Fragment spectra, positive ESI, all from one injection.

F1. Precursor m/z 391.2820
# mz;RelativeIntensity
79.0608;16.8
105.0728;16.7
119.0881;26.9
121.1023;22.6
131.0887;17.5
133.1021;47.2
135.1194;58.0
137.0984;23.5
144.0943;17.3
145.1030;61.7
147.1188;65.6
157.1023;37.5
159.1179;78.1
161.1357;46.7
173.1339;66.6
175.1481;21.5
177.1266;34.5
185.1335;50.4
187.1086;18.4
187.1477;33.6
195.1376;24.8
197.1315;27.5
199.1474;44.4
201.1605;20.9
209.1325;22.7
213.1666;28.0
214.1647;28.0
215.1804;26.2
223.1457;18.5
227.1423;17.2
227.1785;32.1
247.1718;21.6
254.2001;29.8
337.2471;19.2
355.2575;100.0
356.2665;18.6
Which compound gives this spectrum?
Likely formula C24H38O4 ([M+H]+, ion C24H39O4+). Retention 4.9 min.

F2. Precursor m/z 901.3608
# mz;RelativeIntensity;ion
130.0919;3.3;
146.0962;4.6;C10H12N+
182.0833;5.1;
213.1495;4.0;
255.2101;3.5;
293.1659;3.5;
299.2119;3.5;
314.1269;3.8;
331.0780;5.7;
355.2624;78.5;
356.2645;27.9;
357.2668;8.6;
373.2737;100.0;
374.2756;39.4;
375.2796;17.0;
391.2782;6.7;C19H39N2O6+
392.2837;5.7;
429.2536;3.6;
431.2730;18.3;
432.2692;4.4;
445.2583;3.5;
460.2033;3.4;
478.2809;3.8;
489.3096;4.5;
527.1776;4.9;
549.1441;3.4;
561.2757;3.9;
690.3431;3.5;
765.4068;3.8;
855.5197;8.7;
856.5125;3.8;
856.5521;4.4;
873.5260;5.3;
874.5317;4.9;
899.3516;5.4;
901.3687;22.7;precursor
Annotation?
Likely formula C48H54N4O12 ([M+Na]+, ion C48H54N4NaO12+). Another ion of the same compound would help confirm this. Estimated probability 0.76. Retention 4.9 min.

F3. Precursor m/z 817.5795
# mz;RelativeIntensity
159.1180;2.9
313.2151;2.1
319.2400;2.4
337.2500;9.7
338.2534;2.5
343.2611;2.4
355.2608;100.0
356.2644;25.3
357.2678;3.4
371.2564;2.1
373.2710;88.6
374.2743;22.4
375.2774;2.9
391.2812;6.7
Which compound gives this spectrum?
Composition C48H81O10+; not identified further. This scan alone may not settle the call. Retention 5.0 min.

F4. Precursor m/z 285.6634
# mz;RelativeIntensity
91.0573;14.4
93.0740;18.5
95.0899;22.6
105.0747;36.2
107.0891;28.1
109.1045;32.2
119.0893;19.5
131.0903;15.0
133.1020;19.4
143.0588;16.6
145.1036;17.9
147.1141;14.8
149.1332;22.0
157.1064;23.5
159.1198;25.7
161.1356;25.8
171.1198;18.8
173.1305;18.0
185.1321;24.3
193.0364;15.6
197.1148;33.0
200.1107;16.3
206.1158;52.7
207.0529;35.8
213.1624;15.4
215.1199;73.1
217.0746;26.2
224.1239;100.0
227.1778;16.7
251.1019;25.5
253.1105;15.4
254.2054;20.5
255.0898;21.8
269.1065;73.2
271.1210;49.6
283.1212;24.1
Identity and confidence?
Unknown. Retention 5.0 min.

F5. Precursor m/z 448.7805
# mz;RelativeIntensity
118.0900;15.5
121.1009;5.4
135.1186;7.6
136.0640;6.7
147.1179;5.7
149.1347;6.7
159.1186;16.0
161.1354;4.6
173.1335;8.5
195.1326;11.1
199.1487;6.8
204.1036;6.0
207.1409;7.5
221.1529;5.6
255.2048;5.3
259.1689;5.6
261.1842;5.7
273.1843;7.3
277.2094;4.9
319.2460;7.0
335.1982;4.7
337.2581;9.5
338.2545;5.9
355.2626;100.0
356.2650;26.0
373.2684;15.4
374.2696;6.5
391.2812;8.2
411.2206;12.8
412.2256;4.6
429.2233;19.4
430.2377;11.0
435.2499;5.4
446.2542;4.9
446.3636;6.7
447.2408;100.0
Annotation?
By mass alone: 173.1335 C13H17+, 147.1179 C11H15+, 121.1009 C9H13+. Retention 5.0 min.

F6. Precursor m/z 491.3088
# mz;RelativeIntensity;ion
84.0863;22.4;
128.0727;28.5;
128.1088;15.0;
130.0893;45.7;
147.1160;11.2;C11H15+
166.1604;17.8;C11H20N+
183.1861;56.3;C11H23N2+
192.1392;22.4;C12H18NO+
210.1490;17.8;C12H20NO2+
219.1400;11.1;C14H19O2+
234.1476;66.0;C14H20NO2+
255.1703;100.0;C13H23N2O3+
256.1739;16.4;
259.1330;11.6;C16H19O3+
262.1431;20.6;C15H20NO3+
274.1439;11.6;C16H20NO3+
276.1573;11.0;
292.1555;13.0;C16H22NO4+
304.1523;21.4;
318.2018;16.3;
327.1924;41.5;C16H27N2O5+
342.2028;16.4;C18H30O6+•
360.2134;22.8;
367.1917;12.8;
376.2369;10.4;C21H32N2O4+•
377.2396;16.6;
389.2038;30.9;
404.2311;22.2;C22H32N2O5+•
405.2343;25.7;
410.2659;20.5;C23H38O6+•
428.2763;14.9;
447.2458;11.0;
455.2892;12.1;C27H39N2O4+ (loss of 2 H2O)
465.2508;10.3;
473.3004;88.7;C27H41N2O5+ (loss of H2O)
474.3040;25.8;
Which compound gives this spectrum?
Ion formula probably C27H43N2O6+. This scan alone may not settle the call. Estimated probability 0.73. Retention 5.1 min.

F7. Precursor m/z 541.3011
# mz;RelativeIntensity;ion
80.0590;4.1;
116.0743;20.0;
120.0836;6.0;
138.0944;72.5;
140.1091;10.7;
141.1147;5.0;
173.1328;6.5;C13H17+
177.1305;4.5;
180.1062;7.9;
201.1664;3.9;
207.1464;23.1;C7H19N4O3+
208.1439;3.9;
223.1822;3.7;
233.1582;5.8;
235.1415;9.9;C8H19N4O4+
239.1123;3.8;
251.1749;100.0;C14H23N2O2+
252.1771;13.7;
263.1360;27.5;C9H19N4O5+
264.1383;4.4;
279.1696;59.1;C15H23N2O3+
280.1747;11.9;
285.1509;4.1;C18H21O3+
344.2508;4.5;
355.2621;9.9;
356.2541;5.5;C18H34N3O4+
368.4312;3.9;
373.2738;3.8;
382.2127;3.7;
398.2526;3.9;
411.2206;3.8;
424.4647;4.3;
426.2372;10.4;C24H32N3O4+
427.2445;5.1;
447.2327;3.7;
538.2543;5.4;
Which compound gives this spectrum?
Likely formula C29H40N4O6 ([M+H]+, ion C29H41N4O6+). Estimated probability 0.70. Retention 5.1 min.

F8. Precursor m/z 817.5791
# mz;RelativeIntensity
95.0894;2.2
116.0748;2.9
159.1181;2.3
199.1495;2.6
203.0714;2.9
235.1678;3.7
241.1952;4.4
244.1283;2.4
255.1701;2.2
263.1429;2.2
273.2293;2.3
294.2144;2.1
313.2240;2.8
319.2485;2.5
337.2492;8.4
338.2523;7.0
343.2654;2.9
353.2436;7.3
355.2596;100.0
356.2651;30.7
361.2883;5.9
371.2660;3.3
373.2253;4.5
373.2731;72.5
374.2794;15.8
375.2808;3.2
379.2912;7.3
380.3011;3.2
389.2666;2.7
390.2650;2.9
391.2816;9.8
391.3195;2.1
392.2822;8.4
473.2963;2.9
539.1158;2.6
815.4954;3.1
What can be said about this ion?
Composition C48H81O10+; not identified further. This scan alone may not settle the call. Some main peaks are unassigned, so the spectrum may be mixed. Retention 5.1 min.

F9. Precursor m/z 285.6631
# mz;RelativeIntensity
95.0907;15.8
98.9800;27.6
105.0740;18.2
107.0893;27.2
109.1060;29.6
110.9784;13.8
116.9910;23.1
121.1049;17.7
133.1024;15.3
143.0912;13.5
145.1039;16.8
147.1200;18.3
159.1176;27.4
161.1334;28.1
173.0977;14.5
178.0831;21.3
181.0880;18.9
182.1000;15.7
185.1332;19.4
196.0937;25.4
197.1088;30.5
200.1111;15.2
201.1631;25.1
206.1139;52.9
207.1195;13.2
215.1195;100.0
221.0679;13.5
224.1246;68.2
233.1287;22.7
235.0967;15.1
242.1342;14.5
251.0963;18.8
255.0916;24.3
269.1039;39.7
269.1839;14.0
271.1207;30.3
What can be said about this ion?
Unknown. Retention 5.1 min.

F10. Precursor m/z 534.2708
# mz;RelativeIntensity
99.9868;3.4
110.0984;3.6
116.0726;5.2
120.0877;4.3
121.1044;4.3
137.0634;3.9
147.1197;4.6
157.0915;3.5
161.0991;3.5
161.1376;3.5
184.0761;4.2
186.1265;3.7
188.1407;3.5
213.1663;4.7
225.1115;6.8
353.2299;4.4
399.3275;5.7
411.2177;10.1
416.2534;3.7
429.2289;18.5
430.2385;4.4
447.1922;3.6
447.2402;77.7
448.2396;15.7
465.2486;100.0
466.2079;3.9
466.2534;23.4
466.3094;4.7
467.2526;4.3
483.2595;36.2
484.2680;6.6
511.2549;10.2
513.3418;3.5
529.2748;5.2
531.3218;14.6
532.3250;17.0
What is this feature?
Formula candidates: C25H44NO9S+ 0.23. Retention 5.2 min.

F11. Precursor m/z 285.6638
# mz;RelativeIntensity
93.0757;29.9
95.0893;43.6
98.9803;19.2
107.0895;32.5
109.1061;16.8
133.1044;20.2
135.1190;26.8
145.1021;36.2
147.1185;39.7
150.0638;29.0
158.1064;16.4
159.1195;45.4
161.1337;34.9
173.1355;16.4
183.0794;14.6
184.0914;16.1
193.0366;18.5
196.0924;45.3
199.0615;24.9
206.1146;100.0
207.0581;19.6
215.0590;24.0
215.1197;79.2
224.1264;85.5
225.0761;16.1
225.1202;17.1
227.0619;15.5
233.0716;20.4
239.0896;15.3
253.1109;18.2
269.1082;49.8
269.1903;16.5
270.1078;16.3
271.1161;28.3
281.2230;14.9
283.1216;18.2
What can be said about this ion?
Unknown. Retention 5.2 min.

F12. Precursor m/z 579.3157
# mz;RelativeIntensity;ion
86.1020;5.8;
116.0745;30.5;
120.0840;13.4;
133.0919;6.7;
142.9388;5.3;
158.0971;6.9;C11H12N+
160.1109;6.6;
168.1073;5.2;
169.1351;14.4;C9H17N2O+
176.1060;38.5;
177.0587;5.1;
187.0543;5.4;
188.1454;7.9;
189.1438;7.6;
203.1146;6.5;C7H15N4O3+
233.1519;6.1;
241.1937;5.9;C18H25+
245.1602;16.7;C10H21N4O3+
263.1396;16.8;C14H19N2O3+
273.1575;6.0;
289.1903;100.0;C17H25N2O2+
290.1974;24.3;C14H28NO5+
317.1855;50.5;C18H25N2O3+
318.1855;7.8;C22H24NO+
411.2126;6.9;
447.2311;9.7;
454.2039;5.0;C29H28NO4+
465.2502;6.7;C26H33N4O4+
466.2294;7.8;
483.2619;6.4;
484.2630;5.8;C30H34N3O3+ (loss of C2H9NO3)
505.3257;11.0;
511.2394;6.3;
538.2512;12.3;
577.2852;11.1;
577.3484;20.8;
Identity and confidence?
Likely formula C32H42N4O6 ([M+H]+, ion C32H43N4O6+). Estimated probability 0.78. Retention 5.2 min.

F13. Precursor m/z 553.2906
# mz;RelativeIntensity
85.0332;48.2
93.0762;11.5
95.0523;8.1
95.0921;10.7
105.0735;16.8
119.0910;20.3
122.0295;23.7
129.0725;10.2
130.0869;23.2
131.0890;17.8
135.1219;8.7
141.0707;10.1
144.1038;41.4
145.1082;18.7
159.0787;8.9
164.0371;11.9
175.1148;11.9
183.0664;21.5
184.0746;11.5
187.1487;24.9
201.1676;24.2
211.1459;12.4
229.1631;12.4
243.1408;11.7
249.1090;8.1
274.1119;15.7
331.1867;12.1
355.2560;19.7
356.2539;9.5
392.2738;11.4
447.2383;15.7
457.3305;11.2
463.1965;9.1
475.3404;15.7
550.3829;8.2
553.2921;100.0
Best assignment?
By mass alone: 141.0707 C11H9+. Retention 5.2 min.

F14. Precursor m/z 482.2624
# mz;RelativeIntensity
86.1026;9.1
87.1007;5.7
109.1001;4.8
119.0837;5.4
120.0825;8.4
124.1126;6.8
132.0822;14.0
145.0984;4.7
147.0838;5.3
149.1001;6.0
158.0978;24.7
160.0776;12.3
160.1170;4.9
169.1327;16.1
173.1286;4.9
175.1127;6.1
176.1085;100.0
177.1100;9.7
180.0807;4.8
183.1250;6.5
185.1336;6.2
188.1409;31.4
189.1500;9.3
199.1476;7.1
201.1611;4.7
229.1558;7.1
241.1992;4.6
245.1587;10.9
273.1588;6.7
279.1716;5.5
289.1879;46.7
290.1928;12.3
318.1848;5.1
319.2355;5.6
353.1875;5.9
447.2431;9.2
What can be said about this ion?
By mass alone: 158.0978 C11H12N+, 132.0822 C9H10N+, 124.1126 C8H14N+. Retention 5.3 min.

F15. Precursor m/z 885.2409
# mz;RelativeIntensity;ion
106.0247;3.8;
109.0320;4.8;
115.0886;4.1;
177.0542;15.0;C10H9O3+
194.1226;3.2;
209.0797;3.4;
217.1246;3.9;
251.0933;3.3;C13H15O5+
291.1869;3.0;
339.2641;3.2;C22H36NaO+
343.0746;12.1;
355.2625;3.5;
356.2619;5.4;
357.2721;6.1;
365.2316;3.0;
367.1989;3.2;C16H31O9+
373.2728;17.5;
374.2701;4.1;
375.2856;3.0;
385.0862;4.3;
391.2419;3.8;
400.1763;3.8;C19H28O9+•
409.2231;3.0;
428.2585;3.4;C26H36O5+•
430.2843;3.0;
431.2756;7.9;
457.2390;3.3;
474.1340;5.4;
479.2033;4.0;
558.1730;3.2;
579.1487;9.5;
597.1552;3.7;
657.1827;3.5;
758.1770;3.1;
883.4335;3.0;
885.2454;100.0;precursor
Best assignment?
Composition C40H46NaO21+; not identified further. This scan alone may not settle the call. Estimated probability 0.94. Retention 5.3 min.

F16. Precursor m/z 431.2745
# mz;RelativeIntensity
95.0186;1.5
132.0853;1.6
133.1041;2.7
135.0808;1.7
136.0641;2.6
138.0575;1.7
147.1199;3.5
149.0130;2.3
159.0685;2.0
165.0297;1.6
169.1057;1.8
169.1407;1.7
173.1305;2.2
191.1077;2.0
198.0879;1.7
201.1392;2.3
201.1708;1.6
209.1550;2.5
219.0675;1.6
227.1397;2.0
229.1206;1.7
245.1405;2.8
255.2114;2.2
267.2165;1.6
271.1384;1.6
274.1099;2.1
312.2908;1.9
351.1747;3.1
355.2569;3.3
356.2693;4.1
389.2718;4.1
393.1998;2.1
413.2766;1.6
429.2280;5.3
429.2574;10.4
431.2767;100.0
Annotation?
Ion formula probably C24H40NaO5+. Retention 5.4 min.

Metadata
Sample origin: Mus musculus
Acquired on: maXis 4G
Preparation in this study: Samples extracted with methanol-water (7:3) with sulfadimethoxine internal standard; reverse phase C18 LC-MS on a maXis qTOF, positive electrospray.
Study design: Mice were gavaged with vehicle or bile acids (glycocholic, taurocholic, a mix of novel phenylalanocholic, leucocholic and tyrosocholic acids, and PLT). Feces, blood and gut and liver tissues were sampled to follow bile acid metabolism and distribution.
Time: time point 1
Extract: methanol-water (7:3)
Treatment: phenylalanocholic, leucocholic and tyrosocholic acid gavage
Material: feces
Dataset: Bile acids gavage experiment
Accession: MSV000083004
